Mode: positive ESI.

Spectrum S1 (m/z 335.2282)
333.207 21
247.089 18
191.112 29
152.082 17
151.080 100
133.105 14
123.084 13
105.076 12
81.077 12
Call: Tentative formulas, best first: C17H35O4S+ (45% of fragment height). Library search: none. tR 6.0 min.

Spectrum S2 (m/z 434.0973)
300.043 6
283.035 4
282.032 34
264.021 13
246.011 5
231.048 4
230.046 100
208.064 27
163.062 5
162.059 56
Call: Tentative formulas, best first: C15H21N3O10P+ (98% of fragment height). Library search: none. tR 2.8 min.

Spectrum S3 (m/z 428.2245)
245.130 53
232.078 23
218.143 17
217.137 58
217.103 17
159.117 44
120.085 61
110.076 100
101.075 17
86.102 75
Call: No formula scored well. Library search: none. tR 3.7 min.

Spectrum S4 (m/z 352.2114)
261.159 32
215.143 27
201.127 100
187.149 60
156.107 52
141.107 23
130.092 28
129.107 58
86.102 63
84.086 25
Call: No formula scored well. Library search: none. tR 2.9 min.

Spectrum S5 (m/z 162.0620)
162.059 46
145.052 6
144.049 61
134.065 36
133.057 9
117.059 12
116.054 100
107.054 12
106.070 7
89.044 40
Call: C6H12NO2S+; most likely C6H11NO2S as [M+H]+. No structure assigned. Confidence 0.83. tR 2.8 min.
Assigned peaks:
  m/z 89.044 C4H9S+ loss of C2H3NO2
  m/z 106.070 C4H12NS+ loss of C2O2
  m/z 107.054 C4H11OS+ loss of C2HNO
  m/z 116.054 C5H10NS+ loss of CH2O2
  m/z 134.065 C5H12NOS+ loss of CO
  m/z 144.049 C6H10NOS+ loss of H2O
  m/z 162.059 C6H12NO2S+ precursor

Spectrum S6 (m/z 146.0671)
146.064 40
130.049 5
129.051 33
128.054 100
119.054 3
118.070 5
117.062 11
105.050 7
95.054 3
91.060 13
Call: C6H12NOS+; most likely C6H11NOS as [M+H]+. No structure assigned. Confidence 0.88. tR 3.1 min.
Assigned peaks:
  m/z 91.060 C4H11S+ loss of C2HNO
  m/z 118.070 C5H12NS+ loss of CO
  m/z 128.054 C6H10NS+ loss of H2O
  m/z 146.064 C6H12NOS+ precursor

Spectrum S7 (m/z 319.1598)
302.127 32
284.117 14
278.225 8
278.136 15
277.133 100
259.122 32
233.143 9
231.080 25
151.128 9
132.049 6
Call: Reads as metal adduct ion. Confidence 0.55. tR 2.9 min.

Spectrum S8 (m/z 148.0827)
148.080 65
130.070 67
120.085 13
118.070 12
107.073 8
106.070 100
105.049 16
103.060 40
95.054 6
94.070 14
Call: C6H14NOS+; most likely C6H13NOS as [M+H]+. No structure assigned. Confidence 0.83. tR 3.7 min.
Assigned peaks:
  m/z 103.060 C5H11S+ loss of CH3NO
  m/z 106.070 C4H12NS+ loss of C2H2O
  m/z 118.070 C5H12NS+ loss of CH2O
  m/z 120.085 C5H14NS+ loss of CO
  m/z 130.070 C6H12NS+ loss of H2O
  m/z 148.080 C6H14NOS+ precursor

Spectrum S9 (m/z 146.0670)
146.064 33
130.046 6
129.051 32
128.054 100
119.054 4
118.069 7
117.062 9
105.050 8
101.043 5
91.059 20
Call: C6H12NOS+; most likely C6H11NOS as [M+H]+. No structure assigned. Confidence 0.88. tR 3.2 min.
Assigned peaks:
  m/z 91.059 C4H11S+ loss of C2HNO
  m/z 101.043 C5H9S+ loss of CH3NO
  m/z 118.069 C5H12NS+ loss of CO
  m/z 128.054 C6H10NS+ loss of H2O
  m/z 146.064 C6H12NOS+ precursor

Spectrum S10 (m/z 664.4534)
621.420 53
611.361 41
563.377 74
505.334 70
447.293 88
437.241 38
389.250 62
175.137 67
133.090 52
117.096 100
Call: No formula scored well. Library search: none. tR 9.1 min.

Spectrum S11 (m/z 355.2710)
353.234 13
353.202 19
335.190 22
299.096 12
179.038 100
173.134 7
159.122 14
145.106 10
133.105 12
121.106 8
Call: Small ions: 173.134 C13H17+. No formula scored well. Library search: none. tR 5.3 min.

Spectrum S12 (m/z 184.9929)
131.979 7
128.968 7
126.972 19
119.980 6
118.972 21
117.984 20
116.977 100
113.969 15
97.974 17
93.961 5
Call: Reads as inorganic or metal-containing ion. Confidence 0.80. tR 12.4 min.

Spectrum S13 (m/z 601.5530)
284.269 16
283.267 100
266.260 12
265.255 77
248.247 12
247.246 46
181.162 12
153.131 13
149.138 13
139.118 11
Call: Tentative formulas, best first: C40H73O3+ (44% of fragment height). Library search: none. tR 7.3 min.

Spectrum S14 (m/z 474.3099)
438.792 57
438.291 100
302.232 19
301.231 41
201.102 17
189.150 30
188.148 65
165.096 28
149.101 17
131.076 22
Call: Mass differences fit 2 H2O to 438.291. No formula scored well. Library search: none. tR 7.2 min.

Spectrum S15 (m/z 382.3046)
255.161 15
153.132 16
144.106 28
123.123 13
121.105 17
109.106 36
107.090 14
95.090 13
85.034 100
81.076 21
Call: No formula scored well. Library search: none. tR 5.8 min.

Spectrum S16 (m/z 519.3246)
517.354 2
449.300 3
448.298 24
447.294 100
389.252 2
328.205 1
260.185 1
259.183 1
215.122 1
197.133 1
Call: Tentative formulas, best first: C32H43N2O4+ (90% of fragment height). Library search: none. tR 5.2 min.

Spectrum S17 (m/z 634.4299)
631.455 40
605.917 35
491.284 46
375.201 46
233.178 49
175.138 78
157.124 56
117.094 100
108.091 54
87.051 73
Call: Small ions: 157.124 C9H17O2+. No formula scored well. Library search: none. tR 7.9 min.

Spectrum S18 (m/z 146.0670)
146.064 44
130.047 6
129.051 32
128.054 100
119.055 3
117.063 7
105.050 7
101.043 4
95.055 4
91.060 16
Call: C6H12NOS+; most likely C6H11NOS as [M+H]+. No structure assigned. Confidence 0.88. tR 3.1 min.
Assigned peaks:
  m/z 128.054 C6H10NS+ loss of H2O
  m/z 146.064 C6H12NOS+ precursor

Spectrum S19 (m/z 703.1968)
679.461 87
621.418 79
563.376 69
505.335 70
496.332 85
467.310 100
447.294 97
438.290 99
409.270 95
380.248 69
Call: No formula scored well. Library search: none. tR 11.4 min.

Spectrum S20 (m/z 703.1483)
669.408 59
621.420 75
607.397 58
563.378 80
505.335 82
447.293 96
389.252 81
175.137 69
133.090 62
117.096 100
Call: Reads as siloxane background ion. This scan alone may not settle the call. Confidence 0.93. tR 9.4 min.

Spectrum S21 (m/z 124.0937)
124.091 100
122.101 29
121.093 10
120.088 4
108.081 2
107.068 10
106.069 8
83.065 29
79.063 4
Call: Mass differences fit NH3 to 107.068. No formula scored well. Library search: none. tR 12.2 min.

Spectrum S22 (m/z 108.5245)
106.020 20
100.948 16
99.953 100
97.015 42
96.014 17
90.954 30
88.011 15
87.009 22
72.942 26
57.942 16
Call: Reads as inorganic or metal-containing ion. Confidence 0.80. tR 12.4 min.

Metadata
Source: Mus musculus
Acquired on: impact
Preparation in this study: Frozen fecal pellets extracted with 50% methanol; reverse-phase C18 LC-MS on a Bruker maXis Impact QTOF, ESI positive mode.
Sample metadata: time: day 28 post-infection; method: LC-MS C18 positive ESI, maXis Impact; health: Chagas disease (infected); treatment: Trypanosoma cruzi infection (CL+Luc); latitude and longitude as deposited: 32.84 N, 117.26 W; material: feces; extract: 50% methanol; infection phase: post
Repository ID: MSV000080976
